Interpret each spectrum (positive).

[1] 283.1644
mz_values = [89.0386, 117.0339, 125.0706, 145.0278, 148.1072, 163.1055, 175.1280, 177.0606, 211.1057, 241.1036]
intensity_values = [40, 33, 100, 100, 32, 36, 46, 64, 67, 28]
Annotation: Low-mass fragments fit 89.0386 C7H5+. RT = 10.4 min

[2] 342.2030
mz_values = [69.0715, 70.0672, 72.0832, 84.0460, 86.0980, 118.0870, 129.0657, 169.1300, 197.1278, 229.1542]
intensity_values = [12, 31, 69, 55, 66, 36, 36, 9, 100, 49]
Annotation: Best ion formula, uncertain: C16H28N3O5+. Another ion of the same compound would help confirm this. Much of the strong signal is not assigned to this ion. RT = 10.4 min

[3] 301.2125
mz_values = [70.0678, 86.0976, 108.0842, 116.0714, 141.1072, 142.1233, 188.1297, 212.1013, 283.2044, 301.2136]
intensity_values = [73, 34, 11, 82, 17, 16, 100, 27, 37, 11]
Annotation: Likely formula C15H28N2O4 ([M+H]+, ion C15H29N2O4+). (p = 0.78). RT = 10.4 min.
Peak formulas, by exact mass: 301.2136 = C15H29N2O4+ precursor | 188.1297 = C9H18NO3+ | 142.1233 = C8H16NO+ | 116.0714 = C5H10NO2+ | 86.0976 = C5H12N+

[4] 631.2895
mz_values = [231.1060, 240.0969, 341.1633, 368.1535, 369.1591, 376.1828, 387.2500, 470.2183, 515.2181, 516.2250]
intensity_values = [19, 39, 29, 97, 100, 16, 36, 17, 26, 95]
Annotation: Likely formula C29H39N7O9 ([M+H]+, ion C29H40N7O9+). The selected precursor is its M+1 isotope peak. (p = 0.83). RT = 10.3 min

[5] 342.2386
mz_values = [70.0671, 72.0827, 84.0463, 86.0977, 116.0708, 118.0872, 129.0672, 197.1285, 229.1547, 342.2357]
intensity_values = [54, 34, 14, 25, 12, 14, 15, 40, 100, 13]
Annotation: Likely formula C17H31N3O4 ([M+H]+, ion C17H32N3O4+). (p = 0.80). RT = 10.4 min.
Peak formulas, by exact mass: 342.2357 = C17H32N3O4+ precursor | 229.1547 = C11H21N2O3+ | 197.1285 = C10H17N2O2+ | 129.0672 = C5H9N2O2+ | 118.0872 = C5H12NO2+ | 116.0708 = C5H10NO2+ | 86.0977 = C5H12N+
Possible structures for C17H31N3O4 [M+H]+ (probability): diprotin A, CCC(C)C(N)C(=O)N1CCCC1C(=O)NC(C(=O)O)C(C)CC (0.24) | something else (0.76)

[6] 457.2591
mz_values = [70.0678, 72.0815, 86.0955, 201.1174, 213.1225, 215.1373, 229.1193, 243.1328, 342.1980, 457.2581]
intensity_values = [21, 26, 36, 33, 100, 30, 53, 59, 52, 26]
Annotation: Low-mass fragments fit 86.0955 C5H12N+, 72.0815 C4H10N+. Possible markers: 86.0955 (leucine or isoleucine immonium). RT = 10.4 min

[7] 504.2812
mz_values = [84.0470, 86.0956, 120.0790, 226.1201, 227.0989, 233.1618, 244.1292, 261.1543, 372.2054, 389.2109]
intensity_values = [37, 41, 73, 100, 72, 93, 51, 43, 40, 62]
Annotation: Low-mass fragments fit 86.0956 C5H12N+. Possible markers: 86.0956 (leucine or isoleucine immonium). RT = 10.4 min

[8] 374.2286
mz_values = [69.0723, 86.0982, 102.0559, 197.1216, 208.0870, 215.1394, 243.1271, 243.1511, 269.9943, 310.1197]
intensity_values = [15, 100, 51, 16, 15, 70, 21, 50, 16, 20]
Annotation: Best ion formula, uncertain: C17H32N3O6+. (p = 0.57). RT = 10.4 min.
Peak formulas, by exact mass: 243.1511 = C15H19N2O+ | 243.1271 = C15H17NO2+• | 215.1394 = C10H19N2O3+ | 197.1216 = C14H15N+• | 102.0559 = C4H8NO2+
Possible structures for C17H31N3O6 [M+H]+ (probability): Ile-Glu-Ile, CCC(C)C(N)C(=O)NC(CCC(=O)O)C(=O)NC(C(=O)O)C(C)CC (0.10) | Leu-Glu-Ile, CCC(C)C(NC(=O)C(CCC(=O)O)NC(=O)C(N)CC(C)C)C(=O)O (0.09) | Leu-Glu-Leu, CC(C)CC(N)C(=O)NC(CCC(=O)O)C(=O)NC(CC(C)C)C(=O)O (0.06) | Glu-Ile-Leu, CCC(C)C(NC(=O)C(N)CCC(=O)O)C(=O)NC(CC(C)C)C(=O)O (0.06) | something else (0.69)

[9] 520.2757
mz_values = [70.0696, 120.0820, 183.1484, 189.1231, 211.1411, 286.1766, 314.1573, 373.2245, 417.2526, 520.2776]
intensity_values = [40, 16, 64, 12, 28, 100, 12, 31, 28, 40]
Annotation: Best ion formula, uncertain: C25H38N5O7+. (p = 0.82). RT = 10.3 min.
Peak formulas, by exact mass: 520.2776 = C25H38N5O7+ precursor | 417.2526 = C22H33N4O4+ | 314.1573 = C13H22N4O5+• | 286.1766 = C13H24N3O4+ | 211.1411 = C6H19N4O4+ | 189.1231 = C8H17N2O3+ | 120.0820 = C8H10N+

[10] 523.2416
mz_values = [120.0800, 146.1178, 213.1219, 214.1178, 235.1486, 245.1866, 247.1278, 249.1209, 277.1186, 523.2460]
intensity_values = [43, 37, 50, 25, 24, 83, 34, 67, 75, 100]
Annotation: No confident match or formula. RT = 10.4 min

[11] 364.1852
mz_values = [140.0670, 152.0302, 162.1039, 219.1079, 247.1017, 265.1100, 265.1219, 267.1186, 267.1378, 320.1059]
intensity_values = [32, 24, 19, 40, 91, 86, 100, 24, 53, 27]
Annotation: Unassigned. RT = 10.4 min

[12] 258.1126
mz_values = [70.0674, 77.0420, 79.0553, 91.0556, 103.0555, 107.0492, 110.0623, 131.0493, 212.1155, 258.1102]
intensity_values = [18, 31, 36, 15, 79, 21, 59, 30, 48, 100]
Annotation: Low-mass fragments fit 103.0555 C8H7+, 91.0556 C7H7+, 79.0553 C6H7+. Possible markers: 91.0556 (benzyl or tropylium). RT = 10.4 min

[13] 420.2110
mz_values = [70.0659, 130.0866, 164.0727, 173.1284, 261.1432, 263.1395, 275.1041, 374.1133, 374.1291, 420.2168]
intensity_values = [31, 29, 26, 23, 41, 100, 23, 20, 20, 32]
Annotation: Low-mass fragments fit 70.0659 C4H8N+. Possible markers: 70.0659 (proline immonium). RT = 10.3 min

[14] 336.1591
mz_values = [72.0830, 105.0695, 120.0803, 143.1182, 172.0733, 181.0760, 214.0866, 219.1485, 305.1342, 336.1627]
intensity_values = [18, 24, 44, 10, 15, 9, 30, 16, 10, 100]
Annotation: Likely formula C21H21NO3 ([M+H]+, ion C21H22NO3+). RT = 10.4 min

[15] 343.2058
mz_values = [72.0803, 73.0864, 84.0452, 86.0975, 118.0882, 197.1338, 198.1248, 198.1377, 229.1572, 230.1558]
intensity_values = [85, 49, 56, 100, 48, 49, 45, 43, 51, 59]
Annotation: Low-mass fragments fit 86.0975 C5H12N+, 84.0452 C4H6NO+, 72.0803 C4H10N+. Possible markers: 86.0975 (leucine or isoleucine immonium), 84.0452 (glutamate or glutamine fragment). RT = 10.4 min

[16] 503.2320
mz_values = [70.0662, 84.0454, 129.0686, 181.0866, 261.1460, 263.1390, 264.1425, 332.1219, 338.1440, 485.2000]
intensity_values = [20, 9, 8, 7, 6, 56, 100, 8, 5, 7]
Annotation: Low-mass fragments fit 84.0454 C4H6NO+, 70.0662 C4H8N+. Possible markers: 70.0662 (proline immonium). RT = 10.4 min

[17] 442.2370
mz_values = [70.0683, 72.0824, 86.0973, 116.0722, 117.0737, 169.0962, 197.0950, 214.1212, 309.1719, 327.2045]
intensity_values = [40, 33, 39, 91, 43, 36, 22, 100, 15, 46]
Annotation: Ion formula C20H33N4O7+; adduct and structure open. The selected precursor is its M+1 isotope peak. RT = 10.4 min

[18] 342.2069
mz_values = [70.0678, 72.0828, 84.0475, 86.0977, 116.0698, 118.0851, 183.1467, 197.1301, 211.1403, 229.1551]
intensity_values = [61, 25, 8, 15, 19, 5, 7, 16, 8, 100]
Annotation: Low-mass fragments fit 116.0698 C5H10NO2+, 86.0977 C5H12N+. RT = 10.3 min

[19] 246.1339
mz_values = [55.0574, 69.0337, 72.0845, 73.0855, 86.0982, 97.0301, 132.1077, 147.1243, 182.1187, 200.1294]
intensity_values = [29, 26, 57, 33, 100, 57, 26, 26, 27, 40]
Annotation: Best ion formula, uncertain: C11H20NO5+. This spectrum alone may not be enough to confirm it. Much of the strong signal is not assigned to this ion. RT = 10.4 min

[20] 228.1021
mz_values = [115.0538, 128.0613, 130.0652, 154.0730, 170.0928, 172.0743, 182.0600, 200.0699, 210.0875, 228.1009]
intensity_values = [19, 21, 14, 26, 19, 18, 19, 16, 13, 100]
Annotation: Likely formula C14H13NO2 ([M+H]+, ion C14H14NO2+). (p = 0.83). RT = 10.3 min.
Peak formulas, by exact mass: 228.1009 = C14H14NO2+ precursor | 200.0699 = C12H10NO2+ | 182.0600 = C12H8NO+ | 130.0652 = C9H8N+ | 128.0613 = C10H8+• | 115.0538 = C9H7+

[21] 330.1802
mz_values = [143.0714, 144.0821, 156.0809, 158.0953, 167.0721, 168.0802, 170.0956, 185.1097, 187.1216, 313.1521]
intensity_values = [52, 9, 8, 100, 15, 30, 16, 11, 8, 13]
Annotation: Likely formula C18H23N3O3 ([M+H]+, ion C18H24N3O3+). RT = 10.4 min

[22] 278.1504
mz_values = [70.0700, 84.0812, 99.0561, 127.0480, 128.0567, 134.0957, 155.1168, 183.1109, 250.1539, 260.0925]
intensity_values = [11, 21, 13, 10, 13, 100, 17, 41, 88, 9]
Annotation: Low-mass fragments fit 99.0561 C4H7N2O+, 84.0812 C5H10N+. Possible markers: 84.0812 (lysine or pipecolate immonium). RT = 10.3 min

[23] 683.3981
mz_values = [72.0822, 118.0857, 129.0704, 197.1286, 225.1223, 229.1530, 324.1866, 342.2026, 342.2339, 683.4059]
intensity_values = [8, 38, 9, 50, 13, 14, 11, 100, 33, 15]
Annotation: The ion at 342.2026 would be the monomer if this is a proton-bound dimer. Low-mass fragments fit 129.0704 C10H9+, 118.0857 C5H12NO2+. RT = 10.4 min

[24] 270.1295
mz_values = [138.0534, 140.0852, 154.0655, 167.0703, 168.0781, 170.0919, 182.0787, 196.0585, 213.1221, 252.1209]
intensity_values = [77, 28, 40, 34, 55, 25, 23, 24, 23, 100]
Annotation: Precursor loses H2O to 252.1209. Ranked ion formulas (unconfirmed): C11H21NNaO5+ (66% of fragment height). RT = 10.4 min

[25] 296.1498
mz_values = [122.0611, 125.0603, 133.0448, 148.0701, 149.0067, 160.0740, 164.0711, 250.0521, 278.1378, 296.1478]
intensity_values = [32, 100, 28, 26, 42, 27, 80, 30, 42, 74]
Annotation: Low-mass fragments fit 122.0611 C7H8NO+. RT = 10.4 min

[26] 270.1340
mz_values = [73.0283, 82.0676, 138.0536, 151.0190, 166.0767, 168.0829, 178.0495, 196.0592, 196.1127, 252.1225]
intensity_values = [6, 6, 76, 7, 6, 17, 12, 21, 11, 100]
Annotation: Best ion formula, uncertain: C13H20NO5+. This scan alone may not settle the call. (p = 0.79). RT = 10.3 min.
Peak formulas, by exact mass: 252.1225 = C13H18NO4+ | 73.0283 = C3H5O2+
Possible structures for C13H19NO5 [M+H]+ (probability): O=C(O)C(Cc1ccccc1)NCC(O)C(O)CO (0.19) | something else (0.81)

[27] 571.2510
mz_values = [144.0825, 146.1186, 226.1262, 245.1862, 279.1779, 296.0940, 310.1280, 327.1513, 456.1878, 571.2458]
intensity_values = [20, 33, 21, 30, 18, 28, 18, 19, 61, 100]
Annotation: Low-mass fragments fit 146.1186 C7H16NO2+. RT = 10.4 min

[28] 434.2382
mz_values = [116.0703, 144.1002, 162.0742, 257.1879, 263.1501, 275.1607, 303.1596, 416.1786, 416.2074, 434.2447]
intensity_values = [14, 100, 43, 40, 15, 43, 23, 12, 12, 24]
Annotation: Low-mass fragments fit 116.0703 C5H10NO2+. RT = 10.4 min

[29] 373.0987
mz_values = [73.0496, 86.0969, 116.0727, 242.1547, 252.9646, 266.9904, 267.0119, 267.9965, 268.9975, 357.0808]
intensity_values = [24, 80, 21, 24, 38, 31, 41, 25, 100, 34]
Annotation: Low-mass fragments fit 86.0969 C5H12N+. Possible markers: 86.0969 (leucine or isoleucine immonium). RT = 10.4 min

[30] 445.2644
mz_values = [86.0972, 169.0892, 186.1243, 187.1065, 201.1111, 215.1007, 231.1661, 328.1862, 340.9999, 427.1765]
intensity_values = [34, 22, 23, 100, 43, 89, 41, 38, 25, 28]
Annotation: Best ion formula, uncertain: C20H37N4O7+. This spectrum alone may not be enough to confirm it. (p = 0.57). RT = 10.4 min.
Peak formulas, by exact mass: 328.1862 = C15H26N3O5+ | 215.1007 = C4H15N4O6+ | 186.1243 = C8H16N3O2+ | 169.0892 = C12H11N+• | 86.0972 = C5H12N+

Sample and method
Source given for the study: vinegar
Acquired on: Agilent 5977B,  TripleTOF5600
Material: commercial vinegar
Study: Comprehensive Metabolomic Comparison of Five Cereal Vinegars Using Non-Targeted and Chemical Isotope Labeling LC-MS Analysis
